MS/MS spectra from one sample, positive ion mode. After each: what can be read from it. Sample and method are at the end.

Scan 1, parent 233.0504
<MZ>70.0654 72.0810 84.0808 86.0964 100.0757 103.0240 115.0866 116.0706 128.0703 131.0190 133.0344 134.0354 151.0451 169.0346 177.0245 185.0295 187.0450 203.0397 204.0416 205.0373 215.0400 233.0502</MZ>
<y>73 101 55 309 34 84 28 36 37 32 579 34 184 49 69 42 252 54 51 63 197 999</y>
Precursor loses H2O to 215.0400, CH2O2 to 187.0450. It comes off at 22 s.

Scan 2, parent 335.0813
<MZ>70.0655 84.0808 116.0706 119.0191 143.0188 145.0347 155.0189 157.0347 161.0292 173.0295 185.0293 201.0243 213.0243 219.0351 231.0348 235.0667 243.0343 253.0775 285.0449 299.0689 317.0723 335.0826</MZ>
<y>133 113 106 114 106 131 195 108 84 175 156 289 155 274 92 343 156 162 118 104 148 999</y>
Precursor loses H2O to 317.0723, C6H10O5 to 173.0295, C6H12O6 to 155.0189. Small ions: 116.0706 C5H10NO2+, 84.0808 C5H10N+, 70.0655 C4H8N+. Often a marker: 84.0808 (lysine or pipecolate immonium), 70.0655 (proline immonium); isomers are possible. It comes off at 23 s.

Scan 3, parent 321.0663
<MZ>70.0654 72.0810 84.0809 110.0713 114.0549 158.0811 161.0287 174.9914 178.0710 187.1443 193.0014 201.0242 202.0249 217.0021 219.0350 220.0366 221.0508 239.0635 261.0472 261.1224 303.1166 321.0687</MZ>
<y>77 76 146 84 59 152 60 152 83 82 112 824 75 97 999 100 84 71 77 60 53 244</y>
Small ions: 114.0549 C5H8NO2+, 110.0713 C5H8N3+, 84.0809 C5H10N+, 72.0810 C4H10N+, 70.0654 C4H8N+. It comes off at 23 s.

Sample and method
Species: Homo sapiens
Instrument: Q Exactive
Preparation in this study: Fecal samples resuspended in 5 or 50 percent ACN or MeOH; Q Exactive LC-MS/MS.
Run details: extract: 50% methanol; material: feces
Title: Fecal characterization test dataset
Tags: feces
